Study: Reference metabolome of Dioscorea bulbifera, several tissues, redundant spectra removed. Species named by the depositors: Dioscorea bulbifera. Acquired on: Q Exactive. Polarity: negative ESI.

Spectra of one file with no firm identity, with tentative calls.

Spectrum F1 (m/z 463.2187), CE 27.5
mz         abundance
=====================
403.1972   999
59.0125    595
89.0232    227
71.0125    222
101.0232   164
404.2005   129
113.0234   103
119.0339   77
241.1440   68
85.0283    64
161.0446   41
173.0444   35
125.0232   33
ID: Neutral losses: C2H4O2 to 403.1972. Tentative formulas, best first: C22H31N4O7-, score 0.31.

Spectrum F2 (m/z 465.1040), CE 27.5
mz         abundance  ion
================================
125.0234   999        C6H5O3-
285.0406   825        C15H9O6-
303.0513   786        C15H11O7-
465.1026   583        precursor
177.0187   275        C9H5O4-
175.0393   210        C10H7O3-
151.0028   171
178.9980   160
217.0503   136        C12H9O4-
153.0182   129
57.0333    114
59.0126    102
152.0107   102        C7H4O4-•
286.0438   95
241.0504   94         C14H9O4-
199.0396   88         C12H7O3-
304.0551   77
151.0392   67         C8H7O3-
275.0566   67         C14H11O6-
149.0237   66         C8H5O3-
259.0611   66         C14H11O5-
123.0440   65
ID: Likely Taxifolin 7-glucoside, O=C1c2c(O)cc(OC3OC(CO)C(O)C(O)C3O)cc2OC(c2ccc(O)c(O)c2)C1O or a close isomer (C21H22O12, [M-H]-).

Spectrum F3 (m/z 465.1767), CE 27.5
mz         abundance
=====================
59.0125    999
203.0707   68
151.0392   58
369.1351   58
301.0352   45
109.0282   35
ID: The ion is C23H29O10-.

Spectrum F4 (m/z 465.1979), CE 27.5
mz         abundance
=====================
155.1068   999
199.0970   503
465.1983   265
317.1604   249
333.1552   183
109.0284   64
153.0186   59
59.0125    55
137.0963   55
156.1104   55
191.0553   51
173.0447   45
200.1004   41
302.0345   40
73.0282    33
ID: Neutral losses: C5H8O4 to 333.1552. Tentative formulas, best first: C21H29N4O8-, score 0.31.

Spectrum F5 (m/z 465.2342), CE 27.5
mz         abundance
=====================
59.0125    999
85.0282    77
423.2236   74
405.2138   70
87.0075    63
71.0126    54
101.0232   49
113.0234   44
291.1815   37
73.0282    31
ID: Tentative formulas, best first: C22H33N4O7-, score 0.10.

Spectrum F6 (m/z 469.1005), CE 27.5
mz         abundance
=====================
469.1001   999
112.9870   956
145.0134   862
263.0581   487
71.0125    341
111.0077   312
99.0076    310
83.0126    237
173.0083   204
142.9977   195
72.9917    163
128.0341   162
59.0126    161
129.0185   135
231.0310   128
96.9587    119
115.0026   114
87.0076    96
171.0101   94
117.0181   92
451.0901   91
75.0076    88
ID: No confident match or formula.

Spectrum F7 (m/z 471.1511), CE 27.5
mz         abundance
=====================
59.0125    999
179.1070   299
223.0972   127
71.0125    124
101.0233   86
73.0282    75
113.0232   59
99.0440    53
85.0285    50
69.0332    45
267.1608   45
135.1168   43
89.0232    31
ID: Tentative formulas, best first: C22H23N4O8-, score 0.13.

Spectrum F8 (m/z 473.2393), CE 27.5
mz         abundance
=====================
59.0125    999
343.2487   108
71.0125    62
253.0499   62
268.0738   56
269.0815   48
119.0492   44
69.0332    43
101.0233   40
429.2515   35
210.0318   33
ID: Tentative formulas, best first: C24H33N4O6-, score 0.11.

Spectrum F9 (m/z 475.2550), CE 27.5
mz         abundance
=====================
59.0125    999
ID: Tentative formulas, best first: C24H35N4O6-, score 0.11.

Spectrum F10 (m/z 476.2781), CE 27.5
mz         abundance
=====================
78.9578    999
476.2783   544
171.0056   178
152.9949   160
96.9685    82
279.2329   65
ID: The ion is C23H43NO7P-.

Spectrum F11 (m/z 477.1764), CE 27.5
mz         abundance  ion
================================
273.1132   999        C16H17O4-
258.0895   755        C15H14O4-•
243.0659   663        C14H11O4-
225.0552   289        C14H9O3-
274.1163   106
215.0708   98         C13H11O3-
197.0602   90         C13H9O2-
59.0125    87
259.0930   64
244.0694   63
199.0754   58         C13H11O2-
120.9955   51
171.0807   42         C12H11O-
226.0602   37
ID: Ion C24H29O10-, likely [M-H]- of C24H30O10; structure open.

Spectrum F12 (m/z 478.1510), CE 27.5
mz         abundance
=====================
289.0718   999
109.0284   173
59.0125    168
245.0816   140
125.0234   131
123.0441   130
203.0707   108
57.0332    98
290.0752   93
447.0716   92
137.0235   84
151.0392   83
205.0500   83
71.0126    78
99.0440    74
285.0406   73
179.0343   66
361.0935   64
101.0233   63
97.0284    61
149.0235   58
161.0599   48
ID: No confident match or formula.

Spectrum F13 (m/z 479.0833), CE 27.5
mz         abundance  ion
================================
155.1068   999
479.0830   885        precursor
199.0970   469
271.0248   430
299.0195   420
316.0222   383        C15H8O8-•
317.0294   228        C15H9O8-
151.0027   160
287.0201   160
59.0125    143
217.0501   135        C12H9O4-
178.9979   129
139.0028   120
243.0299   114        C13H7O5-
259.0252   113        C13H7O6-
111.0076   109
137.0964   86         C9H13O-
255.0297   75
379.1038   70         C18H19O9- loss of C3O4
215.0339   67         C12H7O4-
272.0304   66
187.0395   65         C11H7O3-
ID: The ion is C21H19O13-. Class: Flavonoids.

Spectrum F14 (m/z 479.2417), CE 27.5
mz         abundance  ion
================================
311.2227   999        C18H31O4-
479.2418   312        precursor
211.1336   187        C12H19O3-
197.1176   132        C11H17O3-
312.2265   111
293.2130   109        C18H29O3-
78.9577    99
110.9842   90
185.0215   74         C4H10O6P-
199.1333   59         C11H19O3-
129.0909   58
181.1226   50         C11H17O2-
59.0124    39
169.1225   35
167.0108   34
ID: Ion C22H40O9P-, likely [M-H]- of C22H41O9P; structure open.
Candidates for C22H41O9P [M-H]-, with the chance of each: CCCCCC1OC1CC1OC1CCCCCCCC(=O)OCC(O)COP(=O)(O)OC (in silico) (15%) | not listed (85%)

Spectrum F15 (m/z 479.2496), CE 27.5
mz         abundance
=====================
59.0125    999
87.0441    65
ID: Tentative composition C22H39O11-.

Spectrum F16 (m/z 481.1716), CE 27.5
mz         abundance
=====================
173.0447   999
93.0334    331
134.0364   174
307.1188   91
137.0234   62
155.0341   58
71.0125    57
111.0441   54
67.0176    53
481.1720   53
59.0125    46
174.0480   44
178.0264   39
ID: Tentative formulas, best first: C24H25N4O7-, score 0.09.

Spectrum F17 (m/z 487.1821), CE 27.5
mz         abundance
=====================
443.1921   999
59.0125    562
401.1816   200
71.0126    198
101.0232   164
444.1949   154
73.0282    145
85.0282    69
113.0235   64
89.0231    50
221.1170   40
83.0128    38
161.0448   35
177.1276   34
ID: Neutral losses: CO2 to 443.1921, C3H2O3 to 401.1816.

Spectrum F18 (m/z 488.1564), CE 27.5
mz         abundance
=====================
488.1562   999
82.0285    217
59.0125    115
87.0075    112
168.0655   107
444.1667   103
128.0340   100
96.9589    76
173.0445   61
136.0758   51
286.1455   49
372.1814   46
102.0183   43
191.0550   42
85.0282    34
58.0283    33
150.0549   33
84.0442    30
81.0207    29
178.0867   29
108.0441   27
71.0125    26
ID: Neutral losses: CO2 to 444.1667.

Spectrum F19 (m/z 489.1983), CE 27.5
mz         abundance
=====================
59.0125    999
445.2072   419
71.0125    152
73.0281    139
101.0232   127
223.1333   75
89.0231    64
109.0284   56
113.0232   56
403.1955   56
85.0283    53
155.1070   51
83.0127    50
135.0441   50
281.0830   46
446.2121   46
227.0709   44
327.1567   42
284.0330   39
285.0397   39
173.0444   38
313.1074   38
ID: Tentative formulas, best first: C23H29N4O8-, score 0.12.

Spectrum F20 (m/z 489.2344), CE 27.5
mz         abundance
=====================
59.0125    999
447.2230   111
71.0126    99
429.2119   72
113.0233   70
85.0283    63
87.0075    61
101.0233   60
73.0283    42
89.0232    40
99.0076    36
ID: Neutral losses: C2H2O to 447.2230. Tentative formulas, best first: C24H33N4O7-, score 0.15.

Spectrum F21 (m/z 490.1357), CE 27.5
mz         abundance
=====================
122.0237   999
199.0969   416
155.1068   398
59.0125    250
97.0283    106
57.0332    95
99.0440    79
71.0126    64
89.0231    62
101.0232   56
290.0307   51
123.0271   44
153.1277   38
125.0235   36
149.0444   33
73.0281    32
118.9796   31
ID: No confident match or formula.

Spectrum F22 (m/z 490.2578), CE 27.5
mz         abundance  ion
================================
293.2122   999        C18H29O3-
490.2571   176        precursor
113.0961   158
78.9578    143
294.2155   123
214.0478   39
59.0126    38
57.0332    35
140.0110   35
ID: Tentatively the lipid LPE 18:3;O (C23H42NO8P, [M-H]-).
